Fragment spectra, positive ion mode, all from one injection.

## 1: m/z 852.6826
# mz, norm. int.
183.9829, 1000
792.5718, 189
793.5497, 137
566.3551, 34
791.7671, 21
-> Best ion formula, uncertain: C50H95NO7P+. This scan alone may not settle the call. Some main peaks are unassigned, so the spectrum may be mixed. Observed at 23.9 min.

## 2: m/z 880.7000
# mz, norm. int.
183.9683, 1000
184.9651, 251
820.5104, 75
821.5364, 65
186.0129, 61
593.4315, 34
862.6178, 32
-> Best ion formula, uncertain: C52H97NO7P+. What was isolated is the M+2 isotope of that ion. Observed at 23.9 min.

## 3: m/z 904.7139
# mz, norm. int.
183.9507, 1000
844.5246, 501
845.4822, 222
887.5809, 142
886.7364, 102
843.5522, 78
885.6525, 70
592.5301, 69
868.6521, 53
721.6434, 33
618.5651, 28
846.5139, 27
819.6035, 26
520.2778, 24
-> Best ion formula, uncertain: C54H99NO7P+. This scan alone may not settle the call. Some main peaks are unassigned, so the spectrum may be mixed. Observed at 23.9 min.

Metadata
Organism: Homo sapiens
Instrument: LTQ Velos ETD
Run details: clinical group: undiagnosed disease network participant (proband or relative); material: blood plasma; method: LC-MS/MS lipidomics positive mode
Dataset: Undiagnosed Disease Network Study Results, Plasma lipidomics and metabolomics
